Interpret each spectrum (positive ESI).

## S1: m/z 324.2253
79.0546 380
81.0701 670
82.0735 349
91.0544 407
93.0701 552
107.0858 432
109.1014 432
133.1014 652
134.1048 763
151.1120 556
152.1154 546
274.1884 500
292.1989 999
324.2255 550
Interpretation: The ion is C19H31O4+. The selected precursor is its M+1 isotope peak. RT 12.7 min.

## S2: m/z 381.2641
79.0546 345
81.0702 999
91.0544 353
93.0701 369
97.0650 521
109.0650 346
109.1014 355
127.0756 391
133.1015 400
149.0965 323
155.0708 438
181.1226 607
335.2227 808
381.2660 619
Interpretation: C22H37O5+; most likely C22H36O5 as [M+H]+. No structure assigned. RT 12.7 min.
Assigned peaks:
  m/z 79.0546 C6H7+
  m/z 81.0702 C6H9+
  m/z 91.0544 C7H7+
  m/z 93.0701 C7H9+
  m/z 97.0650 C6H9O+
  m/z 109.0650 C7H9O+
  m/z 109.1014 C8H13+
  m/z 127.0756 C7H11O2+
  m/z 133.1015 C10H13+
  m/z 149.0965 C10H13O+
  m/z 155.0708 C8H11O3+
  m/z 181.1226 C11H17O2+
  m/z 335.2227 C20H31O4+ loss of C2H6O
  m/z 381.2660 C22H37O5+ precursor

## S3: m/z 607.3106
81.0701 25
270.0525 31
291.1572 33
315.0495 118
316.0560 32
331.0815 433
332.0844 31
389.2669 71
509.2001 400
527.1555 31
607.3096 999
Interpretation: Tentative formulas, best first: C30H48NaO11+, score 0.09. Small ions: 81.0701 C6H9+. RT 12.7 min.

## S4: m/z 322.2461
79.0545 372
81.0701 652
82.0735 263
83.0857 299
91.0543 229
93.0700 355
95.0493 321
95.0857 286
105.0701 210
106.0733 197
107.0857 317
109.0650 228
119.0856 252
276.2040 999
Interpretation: Ion formula probably C20H33O3+. The selected precursor is its M+1 isotope peak. RT 12.8 min.

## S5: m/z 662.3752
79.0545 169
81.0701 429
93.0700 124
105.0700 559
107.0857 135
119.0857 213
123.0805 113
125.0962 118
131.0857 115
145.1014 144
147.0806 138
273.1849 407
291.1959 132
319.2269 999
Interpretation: Tentative formulas, best first: C32H56NO13+, score 0.58. Top candidate: [M+NH4]+ of C32H52O13. Under C32H56NO13+: main product ions: 319.2269 C20H31O3+, 291.1959 C18H27O3+, 273.1849 C18H25O2+, 147.0806 C10H11O+, 145.1014 C11H13+, 131.0857 C10H11+, 125.0962 C8H13O+, 123.0805 C8H11O+, 119.0857 C9H11+, 107.0857 C8H11+, 105.0700 C8H9+, 93.0700 C7H9+, 81.0701 C6H9+, 79.0545 C6H7+. RT 12.8 min.

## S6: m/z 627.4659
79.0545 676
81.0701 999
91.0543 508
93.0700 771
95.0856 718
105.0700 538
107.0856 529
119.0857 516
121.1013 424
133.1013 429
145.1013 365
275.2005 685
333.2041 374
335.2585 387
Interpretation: Ion formula probably C39H63O6+. RT 12.9 min.
Assigned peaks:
  m/z 79.0545 C6H7+
  m/z 81.0701 C6H9+
  m/z 91.0543 C7H7+
  m/z 93.0700 C7H9+
  m/z 95.0856 C7H11+
  m/z 105.0700 C8H9+
  m/z 107.0856 C8H11+
  m/z 119.0857 C9H11+
  m/z 121.1013 C9H13+
  m/z 133.1013 C10H13+
  m/z 145.1013 C11H13+
  m/z 275.2005 C18H27O2+
  m/z 335.2585 C21H35O3+

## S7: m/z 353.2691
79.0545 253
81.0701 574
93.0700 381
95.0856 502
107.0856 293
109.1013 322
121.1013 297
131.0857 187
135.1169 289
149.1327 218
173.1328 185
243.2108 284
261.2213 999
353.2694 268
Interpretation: Tentatively the lipid MG 18:3 (C21H36O4, [M+H]+). RT 13.0 min.
Assigned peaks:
  m/z 79.0545 C6H7+
  m/z 81.0701 C6H9+
  m/z 93.0700 C7H9+
  m/z 95.0856 C7H11+
  m/z 107.0856 C8H11+
  m/z 109.1013 C8H13+
  m/z 121.1013 C9H13+
  m/z 131.0857 C10H11+
  m/z 135.1169 C10H15+
  m/z 149.1327 C11H17+
  m/z 173.1328 C13H17+
  m/z 243.2108 C18H27+
  m/z 261.2213 C18H29O+ loss of C3H8O3
  m/z 353.2694 C21H37O4+ precursor

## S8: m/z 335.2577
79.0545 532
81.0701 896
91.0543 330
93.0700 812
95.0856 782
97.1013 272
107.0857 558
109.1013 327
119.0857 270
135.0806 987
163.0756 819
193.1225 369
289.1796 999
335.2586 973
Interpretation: Ion formula probably C21H35O3+. RT 13.1 min.
Assigned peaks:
  m/z 79.0545 C6H7+
  m/z 81.0701 C6H9+
  m/z 91.0543 C7H7+
  m/z 93.0700 C7H9+
  m/z 95.0856 C7H11+
  m/z 97.1013 C7H13+
  m/z 107.0857 C8H11+
  m/z 109.1013 C8H13+
  m/z 119.0857 C9H11+
  m/z 135.0806 C9H11O+
  m/z 163.0756 C10H11O2+
  m/z 193.1225 C12H17O2+
  m/z 335.2586 C21H35O3+ precursor

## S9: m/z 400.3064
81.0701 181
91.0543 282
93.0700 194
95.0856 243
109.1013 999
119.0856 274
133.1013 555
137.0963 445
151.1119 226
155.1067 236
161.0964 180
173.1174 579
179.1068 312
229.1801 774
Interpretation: Tentative formulas, best first: C22H42NO5+, score 0.87. Under C22H42NO5+: main product ions: 229.1801 C13H25O3+, 179.1068 C11H15O2+, 173.1174 C9H17O3+, 161.0964 C11H13O+, 155.1067 C9H15O2+, 151.1119 C10H15O+, 137.0963 C9H13O+, 133.1013 C10H13+, 119.0856 C9H11+, 109.1013 C8H13+, 95.0856 C7H11+, 93.0700 C7H9+, 91.0543 C7H7+, 81.0701 C6H9+. RT 13.1 min.

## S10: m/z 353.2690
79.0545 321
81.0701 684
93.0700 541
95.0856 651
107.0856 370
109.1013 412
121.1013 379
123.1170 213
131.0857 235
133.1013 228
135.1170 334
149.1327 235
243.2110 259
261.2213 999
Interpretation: Tentatively the lipid MG 18:3 (C21H36O4, [M+H]+). RT 13.2 min.
Assigned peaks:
  m/z 79.0545 C6H7+
  m/z 81.0701 C6H9+
  m/z 93.0700 C7H9+
  m/z 95.0856 C7H11+
  m/z 107.0856 C8H11+
  m/z 109.1013 C8H13+
  m/z 121.1013 C9H13+
  m/z 123.1170 C9H15+
  m/z 131.0857 C10H11+
  m/z 133.1013 C10H13+
  m/z 135.1170 C10H15+
  m/z 149.1327 C11H17+
  m/z 243.2110 C18H27+
  m/z 261.2213 C18H29O+ loss of C3H8O3

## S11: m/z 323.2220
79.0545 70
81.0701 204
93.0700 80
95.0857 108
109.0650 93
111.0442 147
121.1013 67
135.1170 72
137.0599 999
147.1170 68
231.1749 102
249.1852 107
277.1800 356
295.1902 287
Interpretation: C19H31O4+; most likely C19H30O4 as [M+H]+. No structure assigned. RT 13.3 min.
Assigned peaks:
  m/z 79.0545 C6H7+
  m/z 81.0701 C6H9+
  m/z 93.0700 C7H9+
  m/z 95.0857 C7H11+
  m/z 109.0650 C7H9O+
  m/z 111.0442 C6H7O2+
  m/z 121.1013 C9H13+
  m/z 135.1170 C10H15+
  m/z 137.0599 C8H9O2+
  m/z 147.1170 C11H15+
  m/z 231.1749 C16H23O+ loss of C3H8O3
  m/z 249.1852 C16H25O2+ loss of C3H6O2
  m/z 277.1800 C17H25O3+ loss of C2H6O
  m/z 295.1902 C17H27O4+ loss of C2H4

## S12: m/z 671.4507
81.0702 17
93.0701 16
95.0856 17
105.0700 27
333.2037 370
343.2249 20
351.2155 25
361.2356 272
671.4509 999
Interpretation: Ion formula probably C38H64NaO8+. RT 13.3 min.
Assigned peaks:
  m/z 81.0702 C6H9+
  m/z 93.0701 C7H9+
  m/z 95.0856 C7H11+
  m/z 105.0700 C8H9+
  m/z 333.2037 C18H30NaO4+
  m/z 343.2249 C20H32NaO3+
  m/z 361.2356 C20H34NaO4+
  m/z 671.4509 C38H64NaO8+ precursor

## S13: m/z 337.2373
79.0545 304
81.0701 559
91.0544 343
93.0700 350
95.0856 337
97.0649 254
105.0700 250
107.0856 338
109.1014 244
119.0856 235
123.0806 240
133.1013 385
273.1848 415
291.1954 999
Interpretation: Tentatively the lipid FA 18:4;O2 ethyl ester (C20H32O4, [M+H]+). RT 13.4 min.
Assigned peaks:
  m/z 79.0545 C6H7+
  m/z 81.0701 C6H9+
  m/z 91.0544 C7H7+
  m/z 93.0700 C7H9+
  m/z 95.0856 C7H11+
  m/z 97.0649 C6H9O+
  m/z 105.0700 C8H9+
  m/z 107.0856 C8H11+
  m/z 109.1014 C8H13+
  m/z 119.0856 C9H11+
  m/z 123.0806 C8H11O+
  m/z 133.1013 C10H13+
  m/z 273.1848 C18H25O2+ loss of C2H8O2
  m/z 291.1954 C18H27O3+ loss of C2H6O

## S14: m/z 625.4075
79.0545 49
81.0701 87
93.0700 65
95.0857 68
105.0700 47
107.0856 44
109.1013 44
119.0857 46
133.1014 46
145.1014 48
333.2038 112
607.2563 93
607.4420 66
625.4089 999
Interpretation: Ion formula probably C36H58NaO7+. RT 13.4 min.
Assigned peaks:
  m/z 79.0545 C6H7+
  m/z 81.0701 C6H9+
  m/z 93.0700 C7H9+
  m/z 95.0857 C7H11+
  m/z 105.0700 C8H9+
  m/z 107.0856 C8H11+
  m/z 109.1013 C8H13+
  m/z 119.0857 C9H11+
  m/z 133.1014 C10H13+
  m/z 145.1014 C11H13+
  m/z 333.2038 C18H30NaO4+
  m/z 625.4089 C36H58NaO7+ precursor

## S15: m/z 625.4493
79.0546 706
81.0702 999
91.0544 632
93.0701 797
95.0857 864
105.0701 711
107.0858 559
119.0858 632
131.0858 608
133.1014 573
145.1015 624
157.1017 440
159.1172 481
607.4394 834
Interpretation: Ion formula probably C39H61O6+. RT 13.5 min.
Assigned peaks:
  m/z 79.0546 C6H7+
  m/z 81.0702 C6H9+
  m/z 91.0544 C7H7+
  m/z 93.0701 C7H9+
  m/z 95.0857 C7H11+
  m/z 105.0701 C8H9+
  m/z 107.0858 C8H11+
  m/z 119.0858 C9H11+
  m/z 131.0858 C10H11+
  m/z 133.1014 C10H13+
  m/z 145.1015 C11H13+
  m/z 157.1017 C12H13+
  m/z 159.1172 C12H15+
  m/z 607.4394 C39H59O5+ loss of H2O

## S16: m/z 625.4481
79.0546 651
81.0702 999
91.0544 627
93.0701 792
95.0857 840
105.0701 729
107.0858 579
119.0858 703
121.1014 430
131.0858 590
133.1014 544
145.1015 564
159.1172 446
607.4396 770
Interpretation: Ion formula probably C39H61O6+. RT 13.5 min.
Assigned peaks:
  m/z 79.0546 C6H7+
  m/z 81.0702 C6H9+
  m/z 91.0544 C7H7+
  m/z 93.0701 C7H9+
  m/z 95.0857 C7H11+
  m/z 105.0701 C8H9+
  m/z 107.0858 C8H11+
  m/z 119.0858 C9H11+
  m/z 121.1014 C9H13+
  m/z 131.0858 C10H11+
  m/z 133.1014 C10H13+
  m/z 145.1015 C11H13+
  m/z 159.1172 C12H15+

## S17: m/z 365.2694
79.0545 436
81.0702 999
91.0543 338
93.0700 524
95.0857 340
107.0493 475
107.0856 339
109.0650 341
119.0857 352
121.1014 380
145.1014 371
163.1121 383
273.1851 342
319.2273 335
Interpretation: C22H37O4+; most likely C22H36O4 as [M+H]+. No structure assigned. RT 13.6 min.
Assigned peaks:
  m/z 79.0545 C6H7+
  m/z 81.0702 C6H9+
  m/z 91.0543 C7H7+
  m/z 93.0700 C7H9+
  m/z 95.0857 C7H11+
  m/z 107.0493 C7H7O+
  m/z 107.0856 C8H11+
  m/z 109.0650 C7H9O+
  m/z 119.0857 C9H11+
  m/z 121.1014 C9H13+
  m/z 145.1014 C11H13+
  m/z 163.1121 C11H15O+
  m/z 319.2273 C20H31O3+ loss of C2H6O

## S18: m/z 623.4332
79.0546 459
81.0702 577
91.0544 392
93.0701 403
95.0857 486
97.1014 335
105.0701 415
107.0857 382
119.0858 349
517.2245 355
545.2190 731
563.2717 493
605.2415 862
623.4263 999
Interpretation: Small ions: 119.0858 C9H11+, 107.0857 C8H11+, 105.0701 C8H9+, 97.1014 C7H13+, 95.0857 C7H11+, 93.0701 C7H9+, 91.0544 C7H7+, 81.0702 C6H9+, 79.0546 C6H7+. RT 13.7 min.

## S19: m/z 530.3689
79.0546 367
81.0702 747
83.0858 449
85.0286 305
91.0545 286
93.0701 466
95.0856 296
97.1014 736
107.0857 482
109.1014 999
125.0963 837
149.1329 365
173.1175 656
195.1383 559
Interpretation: Ion formula probably C28H52NO8+. RT 13.7 min.
Assigned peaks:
  m/z 79.0546 C6H7+
  m/z 81.0702 C6H9+
  m/z 83.0858 C6H11+
  m/z 85.0286 C4H5O2+
  m/z 91.0545 C7H7+
  m/z 93.0701 C7H9+
  m/z 95.0856 C7H11+
  m/z 97.1014 C7H13+
  m/z 107.0857 C8H11+
  m/z 109.1014 C8H13+
  m/z 125.0963 C8H13O+
  m/z 149.1329 C11H17+
  m/z 173.1175 C9H17O3+
  m/z 195.1383 C12H19O2+

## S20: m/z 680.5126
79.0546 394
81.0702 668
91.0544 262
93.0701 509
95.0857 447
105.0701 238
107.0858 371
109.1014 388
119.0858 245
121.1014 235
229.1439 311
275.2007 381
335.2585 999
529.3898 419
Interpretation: Ion formula probably C39H70NO8+. RT 13.8 min.
Assigned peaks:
  m/z 79.0546 C6H7+
  m/z 81.0702 C6H9+
  m/z 91.0544 C7H7+
  m/z 93.0701 C7H9+
  m/z 95.0857 C7H11+
  m/z 105.0701 C8H9+
  m/z 107.0858 C8H11+
  m/z 109.1014 C8H13+
  m/z 119.0858 C9H11+
  m/z 121.1014 C9H13+
  m/z 229.1439 C12H21O4+
  m/z 275.2007 C18H27O2+
  m/z 335.2585 C21H35O3+

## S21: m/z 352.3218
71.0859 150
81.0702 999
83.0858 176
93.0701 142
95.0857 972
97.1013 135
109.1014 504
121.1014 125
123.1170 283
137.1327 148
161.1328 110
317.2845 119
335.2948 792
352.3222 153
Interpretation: Tentatively the lipid FA 22:3 (C22H38O2, [M+NH4]+). RT 13.8 min.
Assigned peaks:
  m/z 71.0859 C5H11+
  m/z 81.0702 C6H9+
  m/z 83.0858 C6H11+
  m/z 93.0701 C7H9+
  m/z 95.0857 C7H11+
  m/z 97.1013 C7H13+
  m/z 109.1014 C8H13+
  m/z 121.1014 C9H13+
  m/z 123.1170 C9H15+
  m/z 137.1327 C10H17+
  m/z 161.1328 C12H17+
  m/z 317.2845 C22H37O+ loss of H2O + NH3
  m/z 335.2948 C22H39O2+ loss of NH3
  m/z 352.3222 C22H42NO2+ precursor

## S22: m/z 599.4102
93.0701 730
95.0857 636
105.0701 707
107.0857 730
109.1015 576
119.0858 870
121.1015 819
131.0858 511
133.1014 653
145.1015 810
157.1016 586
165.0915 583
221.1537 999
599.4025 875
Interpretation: Tentative formulas, best first: C40H55O4+, score 0.80. Top candidate: [M+H]+ of C40H54O4. Under C40H55O4+: assigned ions: 221.1537 C14H21O2+, 165.0915 C10H13O2+, 157.1016 C12H13+, 145.1015 C11H13+, 133.1014 C10H13+, 131.0858 C10H11+, 121.1015 C9H13+, 119.0858 C9H11+, 109.1015 C8H13+, 107.0857 C8H11+, 105.0701 C8H9+, 95.0857 C7H11+, 93.0701 C7H9+. RT 14.0 min.

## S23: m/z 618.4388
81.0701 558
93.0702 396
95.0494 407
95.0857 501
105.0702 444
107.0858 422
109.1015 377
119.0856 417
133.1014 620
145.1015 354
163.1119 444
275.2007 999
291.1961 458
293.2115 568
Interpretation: C36H60NO7+; most likely C36H56O7 as [M+NH4]+. No structure assigned. RT 14.0 min.
Assigned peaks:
  m/z 81.0701 C6H9+
  m/z 93.0702 C7H9+
  m/z 95.0494 C6H7O+
  m/z 95.0857 C7H11+
  m/z 105.0702 C8H9+
  m/z 107.0858 C8H11+
  m/z 109.1015 C8H13+
  m/z 119.0856 C9H11+
  m/z 133.1014 C10H13+
  m/z 145.1015 C11H13+
  m/z 163.1119 C11H15O+
  m/z 275.2007 C18H27O2+
  m/z 291.1961 C18H27O3+
  m/z 293.2115 C18H29O3+

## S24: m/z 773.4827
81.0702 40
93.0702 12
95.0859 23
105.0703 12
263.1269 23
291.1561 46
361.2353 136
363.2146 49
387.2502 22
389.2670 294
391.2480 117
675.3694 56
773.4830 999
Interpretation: Small ions: 95.0859 C7H11+, 81.0702 C6H9+. RT 14.1 min.

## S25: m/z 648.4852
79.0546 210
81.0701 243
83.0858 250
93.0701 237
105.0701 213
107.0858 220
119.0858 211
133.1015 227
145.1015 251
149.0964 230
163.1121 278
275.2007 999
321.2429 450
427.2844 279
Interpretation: Tentative formulas, best first: C38H66NO7+, score 0.61; C35H70NO7S+, score 0.08. Under C38H66NO7+: fragment formulas: 321.2429 C20H33O3+, 275.2007 C18H27O2+, 163.1121 C11H15O+, 149.0964 C10H13O+, 145.1015 C11H13+, 133.1015 C10H13+, 119.0858 C9H11+, 107.0858 C8H11+, 105.0701 C8H9+, 93.0701 C7H9+, 83.0858 C6H11+, 81.0701 C6H9+, 79.0546 C6H7+. RT 14.2 min.

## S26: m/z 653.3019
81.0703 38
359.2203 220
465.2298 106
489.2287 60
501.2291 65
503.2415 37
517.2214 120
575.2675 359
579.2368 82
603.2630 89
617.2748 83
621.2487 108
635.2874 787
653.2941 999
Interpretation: Tentative formulas, best first: C40H42N2NaO5+, score 0.58. Top candidate: [M+Na]+ of C40H42N2O5. Under C40H42N2NaO5+: fragments: 635.2874 C40H40N2NaO4+, 501.2291 C35H30N2Na+, 465.2298 C32H30N2Na+, 359.2203 C20H32NaO4+, 81.0703 C6H9+. RT 14.3 min.

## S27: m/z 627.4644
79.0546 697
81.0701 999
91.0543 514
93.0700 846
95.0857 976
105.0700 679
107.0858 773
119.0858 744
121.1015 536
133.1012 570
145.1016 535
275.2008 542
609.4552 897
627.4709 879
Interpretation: Mass differences fit H2O to 609.4552. Small ions: 145.1016 C11H13+, 133.1012 C10H13+, 121.1015 C9H13+, 119.0858 C9H11+, 107.0858 C8H11+, 105.0700 C8H9+, 95.0857 C7H11+, 93.0700 C7H9+, 91.0543 C7H7+, 81.0701 C6H9+, 79.0546 C6H7+. RT 14.3 min.

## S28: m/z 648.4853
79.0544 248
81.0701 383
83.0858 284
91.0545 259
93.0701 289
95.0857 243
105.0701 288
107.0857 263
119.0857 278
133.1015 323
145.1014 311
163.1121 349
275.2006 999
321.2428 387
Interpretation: Tentative formulas, best first: C38H66NO7+, score 0.48. Small ions: 163.1121 C11H15O+, 145.1014 C11H13+, 133.1015 C10H13+, 119.0857 C9H11+, 107.0857 C8H11+, 105.0701 C8H9+, 95.0857 C7H11+, 93.0701 C7H9+, 91.0545 C7H7+, 83.0858 C6H11+, 81.0701 C6H9+, 79.0544 C6H7+. RT 14.3 min.

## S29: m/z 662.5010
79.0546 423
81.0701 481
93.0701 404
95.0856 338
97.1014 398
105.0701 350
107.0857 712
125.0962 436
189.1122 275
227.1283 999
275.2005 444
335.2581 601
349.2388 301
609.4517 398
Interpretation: Tentative formulas, best first: C39H68NO7+, score 0.54; C36H72NO7S+, score 0.08. Under C39H68NO7+: assigned ions: 609.4517 C39H61O5+, 349.2388 C21H33O4+, 335.2581 C21H35O3+, 275.2005 C18H27O2+, 227.1283 C12H19O4+, 189.1122 C9H17O4+, 125.0962 C8H13O+, 107.0857 C8H11+, 105.0701 C8H9+, 97.1014 C7H13+, 95.0856 C7H11+, 93.0701 C7H9+, 81.0701 C6H9+, 79.0546 C6H7+. RT 14.4 min.

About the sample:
Source given for the study: Solanum lycopersicum
Mass spectrometer: Q Exactive
Preparation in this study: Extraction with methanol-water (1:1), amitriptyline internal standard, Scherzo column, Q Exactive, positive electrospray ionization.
This injection: method: Scherzo column, positive ESI, Q Exactive; extract: methanol-water (1:1)
Study: Tomato Endophyte Positive Mode
